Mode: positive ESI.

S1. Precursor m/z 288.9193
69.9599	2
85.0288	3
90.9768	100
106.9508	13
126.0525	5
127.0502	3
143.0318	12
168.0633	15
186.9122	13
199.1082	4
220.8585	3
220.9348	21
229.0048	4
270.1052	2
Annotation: Reads as inorganic or metal-containing ion. RT 14 s.

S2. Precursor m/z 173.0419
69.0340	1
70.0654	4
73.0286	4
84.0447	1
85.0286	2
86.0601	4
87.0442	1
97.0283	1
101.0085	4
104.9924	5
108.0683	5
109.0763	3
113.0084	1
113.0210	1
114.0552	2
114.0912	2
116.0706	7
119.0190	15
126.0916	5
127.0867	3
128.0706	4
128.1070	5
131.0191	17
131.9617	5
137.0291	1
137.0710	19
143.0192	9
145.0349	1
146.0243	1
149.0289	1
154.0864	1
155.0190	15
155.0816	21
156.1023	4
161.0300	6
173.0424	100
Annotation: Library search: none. Formula: undetermined. Fragments with one fitting formula: 87.0442 C4H7O2+, 73.0286 C3H5O2+. RT 14 s.

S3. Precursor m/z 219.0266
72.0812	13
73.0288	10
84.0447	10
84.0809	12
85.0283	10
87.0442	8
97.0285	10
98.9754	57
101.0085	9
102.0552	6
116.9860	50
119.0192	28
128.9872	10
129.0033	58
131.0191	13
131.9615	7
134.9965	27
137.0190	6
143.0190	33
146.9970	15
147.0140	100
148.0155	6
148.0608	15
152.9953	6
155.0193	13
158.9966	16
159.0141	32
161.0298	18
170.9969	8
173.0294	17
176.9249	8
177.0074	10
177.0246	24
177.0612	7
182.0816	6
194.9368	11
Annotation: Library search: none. Formula: undetermined. Fragments with one fitting formula: 102.0552 C4H8NO2+, 97.0285 C5H5O2+, 85.0283 C4H5O2+, 84.0447 C4H6NO+, 73.0288 C3H5O2+. RT 16 s.

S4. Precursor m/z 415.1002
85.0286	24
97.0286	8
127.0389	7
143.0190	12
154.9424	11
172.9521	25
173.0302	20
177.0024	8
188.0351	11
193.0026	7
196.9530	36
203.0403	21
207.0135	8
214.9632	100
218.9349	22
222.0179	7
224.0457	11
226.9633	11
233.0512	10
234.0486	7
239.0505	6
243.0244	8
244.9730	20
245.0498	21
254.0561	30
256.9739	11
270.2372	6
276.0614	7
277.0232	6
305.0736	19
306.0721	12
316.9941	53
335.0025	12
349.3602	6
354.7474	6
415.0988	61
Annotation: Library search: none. Formula: undetermined. Fragments with one fitting formula: 127.0389 C6H7O3+, 97.0286 C5H5O2+, 85.0286 C4H5O2+. RT 16 s.

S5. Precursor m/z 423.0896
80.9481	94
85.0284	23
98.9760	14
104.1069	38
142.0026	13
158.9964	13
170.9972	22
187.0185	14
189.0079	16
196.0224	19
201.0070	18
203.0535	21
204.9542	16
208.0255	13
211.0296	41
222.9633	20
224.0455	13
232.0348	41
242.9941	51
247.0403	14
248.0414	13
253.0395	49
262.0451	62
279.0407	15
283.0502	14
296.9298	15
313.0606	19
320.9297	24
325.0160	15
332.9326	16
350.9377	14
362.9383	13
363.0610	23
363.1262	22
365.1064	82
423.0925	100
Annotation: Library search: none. Formula: undetermined. Fragments with one fitting formula: 104.1069 C5H14NO+, 85.0284 C4H5O2+. Possible markers: 104.1069 (choline). RT 16 s.

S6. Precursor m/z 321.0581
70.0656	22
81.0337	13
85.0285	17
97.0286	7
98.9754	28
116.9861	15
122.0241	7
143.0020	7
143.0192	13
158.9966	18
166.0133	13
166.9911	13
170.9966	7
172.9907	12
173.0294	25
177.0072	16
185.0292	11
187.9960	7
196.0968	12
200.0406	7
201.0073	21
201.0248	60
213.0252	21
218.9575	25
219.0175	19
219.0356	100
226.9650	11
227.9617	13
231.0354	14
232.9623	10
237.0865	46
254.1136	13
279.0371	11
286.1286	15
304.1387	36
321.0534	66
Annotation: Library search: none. Formula: undetermined. Fragments with one fitting formula: 97.0286 C5H5O2+, 85.0285 C4H5O2+, 81.0337 C5H5O+, 70.0656 C4H8N+. Possible markers: 70.0656 (proline immonium). RT 17 s.

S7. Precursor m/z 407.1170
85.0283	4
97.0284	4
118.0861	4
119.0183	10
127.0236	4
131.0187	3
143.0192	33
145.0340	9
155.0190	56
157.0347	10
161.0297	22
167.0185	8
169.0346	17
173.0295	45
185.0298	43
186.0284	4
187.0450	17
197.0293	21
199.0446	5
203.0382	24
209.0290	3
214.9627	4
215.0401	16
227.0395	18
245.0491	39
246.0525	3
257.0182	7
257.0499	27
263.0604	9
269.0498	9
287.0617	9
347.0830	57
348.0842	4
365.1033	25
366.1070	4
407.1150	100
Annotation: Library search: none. Formula: undetermined. Fragments with one fitting formula: 118.0861 C5H12NO2+, 97.0284 C5H5O2+, 85.0283 C4H5O2+. RT 17 s.

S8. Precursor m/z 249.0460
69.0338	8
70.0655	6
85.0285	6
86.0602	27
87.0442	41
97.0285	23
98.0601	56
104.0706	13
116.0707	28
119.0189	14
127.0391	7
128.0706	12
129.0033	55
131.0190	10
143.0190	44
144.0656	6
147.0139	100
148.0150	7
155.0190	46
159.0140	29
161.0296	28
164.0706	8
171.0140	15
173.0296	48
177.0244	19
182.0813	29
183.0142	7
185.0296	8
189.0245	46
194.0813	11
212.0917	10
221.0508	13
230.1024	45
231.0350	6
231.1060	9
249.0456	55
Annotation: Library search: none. Formula: undetermined. Precursor loses CO to 221.0508, C2H4O2 to 189.0245. RT 18 s.

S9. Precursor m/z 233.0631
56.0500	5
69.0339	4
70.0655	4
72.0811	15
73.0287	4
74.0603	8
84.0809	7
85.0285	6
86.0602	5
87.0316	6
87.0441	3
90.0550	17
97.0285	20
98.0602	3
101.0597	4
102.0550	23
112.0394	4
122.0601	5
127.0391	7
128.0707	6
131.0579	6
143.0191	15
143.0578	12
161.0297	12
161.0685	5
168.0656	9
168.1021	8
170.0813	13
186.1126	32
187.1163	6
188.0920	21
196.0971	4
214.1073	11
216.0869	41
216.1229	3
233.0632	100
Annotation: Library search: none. Formula: undetermined. Fragments with one fitting formula: 168.0656 C8H10NO3+, 128.0707 C6H10NO2+, 102.0550 C4H8NO2+, 97.0285 C5H5O2+, 90.0550 C3H8NO2+, 86.0602 C4H8NO+, 74.0603 C3H8NO+, 56.0500 C3H6N+. RT 18 s.

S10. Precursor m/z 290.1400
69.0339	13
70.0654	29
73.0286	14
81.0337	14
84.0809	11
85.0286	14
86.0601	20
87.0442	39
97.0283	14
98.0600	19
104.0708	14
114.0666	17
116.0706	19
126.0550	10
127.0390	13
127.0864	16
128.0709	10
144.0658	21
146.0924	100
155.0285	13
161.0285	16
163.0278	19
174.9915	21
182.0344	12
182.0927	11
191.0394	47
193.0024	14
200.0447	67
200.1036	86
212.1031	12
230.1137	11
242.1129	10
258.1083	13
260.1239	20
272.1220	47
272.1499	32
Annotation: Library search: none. Formula: undetermined. Fragments with one fitting formula: 144.0658 C6H10NO3+, 116.0706 C5H10NO2+, 114.0666 C4H8N3O+, 98.0600 C5H8NO+, 87.0442 C4H7O2+, 86.0601 C4H8NO+, 81.0337 C5H5O+, 70.0654 C4H8N+. Possible markers: 70.0654 (proline immonium). RT 20 s.

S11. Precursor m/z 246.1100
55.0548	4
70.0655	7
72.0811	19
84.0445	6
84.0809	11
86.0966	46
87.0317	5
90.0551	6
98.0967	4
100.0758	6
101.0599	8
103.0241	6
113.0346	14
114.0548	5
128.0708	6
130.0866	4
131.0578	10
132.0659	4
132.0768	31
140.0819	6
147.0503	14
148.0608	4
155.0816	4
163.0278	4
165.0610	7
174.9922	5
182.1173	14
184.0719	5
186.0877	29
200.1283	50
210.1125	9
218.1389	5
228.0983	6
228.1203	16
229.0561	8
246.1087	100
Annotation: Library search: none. Formula: undetermined. Fragments with one fitting formula: 140.0819 C6H10N3O+, 128.0708 C6H10NO2+, 113.0346 C4H5N2O2+, 101.0599 C5H9O2+, 86.0966 C5H12N+, 84.0809 C5H10N+, 72.0811 C4H10N+, 70.0655 C4H8N+. Possible markers: 84.0809 (lysine or pipecolate immonium). RT 20 s.

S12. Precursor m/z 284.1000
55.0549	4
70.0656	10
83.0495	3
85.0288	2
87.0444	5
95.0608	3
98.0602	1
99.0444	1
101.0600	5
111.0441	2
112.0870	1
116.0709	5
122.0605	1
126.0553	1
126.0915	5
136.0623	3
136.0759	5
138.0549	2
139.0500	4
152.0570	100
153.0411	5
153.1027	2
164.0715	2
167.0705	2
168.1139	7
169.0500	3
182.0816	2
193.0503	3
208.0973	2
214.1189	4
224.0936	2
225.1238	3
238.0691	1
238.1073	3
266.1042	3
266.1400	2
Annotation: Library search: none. Formula: undetermined. Precursor loses C5H8O4 to 152.0570. Fragments with one fitting formula: 126.0915 C7H12NO+, 70.0656 C4H8N+. RT 23 s.

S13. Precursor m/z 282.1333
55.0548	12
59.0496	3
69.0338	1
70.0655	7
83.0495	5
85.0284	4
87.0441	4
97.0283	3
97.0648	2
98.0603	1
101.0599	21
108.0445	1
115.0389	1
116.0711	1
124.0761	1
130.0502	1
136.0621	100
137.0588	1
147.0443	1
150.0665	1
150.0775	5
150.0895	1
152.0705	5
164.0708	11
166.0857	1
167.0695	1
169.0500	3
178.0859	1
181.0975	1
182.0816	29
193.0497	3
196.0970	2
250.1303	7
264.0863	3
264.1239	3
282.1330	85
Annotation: Tentative composition C14H20NO5+. This spectrum alone may not be enough to confirm it. RT 24 s.

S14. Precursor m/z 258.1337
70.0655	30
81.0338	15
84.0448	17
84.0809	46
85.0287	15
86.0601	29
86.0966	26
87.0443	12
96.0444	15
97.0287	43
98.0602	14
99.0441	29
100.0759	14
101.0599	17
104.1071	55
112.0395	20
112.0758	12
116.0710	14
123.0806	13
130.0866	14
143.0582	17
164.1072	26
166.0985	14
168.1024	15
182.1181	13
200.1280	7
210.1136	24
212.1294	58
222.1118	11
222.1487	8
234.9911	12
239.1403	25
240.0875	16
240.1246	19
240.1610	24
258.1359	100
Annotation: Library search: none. Formula: undetermined. Precursor loses H2O to 240.1246, 2 H2O to 222.1118, CH2O2 to 212.1294, C6H10O4 to 112.0758. Fragments with one fitting formula: 164.1072 C10H14NO+, 104.1071 C5H14NO+, 99.0441 C5H7O2+, 97.0287 C5H5O2+, 86.0966 C5H12N+, 86.0601 C4H8NO+, 84.0809 C5H10N+, 70.0655 C4H8N+. Possible markers: 104.1071 (choline), 86.0966 (leucine or isoleucine immonium), 84.0809 (lysine or pipecolate immonium). RT 24 s.

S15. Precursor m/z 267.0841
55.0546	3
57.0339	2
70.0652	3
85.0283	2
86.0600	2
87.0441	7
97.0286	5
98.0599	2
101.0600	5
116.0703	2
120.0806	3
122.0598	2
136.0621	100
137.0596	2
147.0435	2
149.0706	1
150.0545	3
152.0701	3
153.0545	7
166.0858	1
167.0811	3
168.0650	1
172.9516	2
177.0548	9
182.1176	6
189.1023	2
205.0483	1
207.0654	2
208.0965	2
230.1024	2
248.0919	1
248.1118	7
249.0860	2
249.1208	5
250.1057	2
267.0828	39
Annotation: Tentative composition C11H16NaO6+. Another ion of the same compound would help confirm this. Some main peaks are unassigned, so the spectrum may be mixed. RT 24 s.

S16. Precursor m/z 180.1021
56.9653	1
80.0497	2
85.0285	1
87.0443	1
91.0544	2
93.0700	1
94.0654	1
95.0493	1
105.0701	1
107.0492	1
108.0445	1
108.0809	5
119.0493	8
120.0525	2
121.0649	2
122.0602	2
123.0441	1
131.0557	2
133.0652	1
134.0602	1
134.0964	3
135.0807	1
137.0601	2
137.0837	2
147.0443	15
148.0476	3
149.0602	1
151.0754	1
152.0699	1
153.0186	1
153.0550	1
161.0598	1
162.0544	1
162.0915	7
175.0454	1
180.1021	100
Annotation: Ion formula C10H14NO2+; adduct and structure open. RT 25 s.
Possible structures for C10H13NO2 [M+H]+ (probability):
CC(O)=C1CC(=O)C2=C1CCCN2: 0.09
Maltoxazine, O=C1CCC2=C1N1CCCC1OC2: 0.05
other: 0.86

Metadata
Organism or sample type: Homo sapiens
Acquired on: Q Exactive
Preparation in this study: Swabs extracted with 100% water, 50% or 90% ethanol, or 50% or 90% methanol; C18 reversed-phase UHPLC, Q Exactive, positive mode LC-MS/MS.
Sample metadata: material: feces; swab type: S3; method: C18 RP-UHPLC Q Exactive positive; extract: 90% methanol
Title: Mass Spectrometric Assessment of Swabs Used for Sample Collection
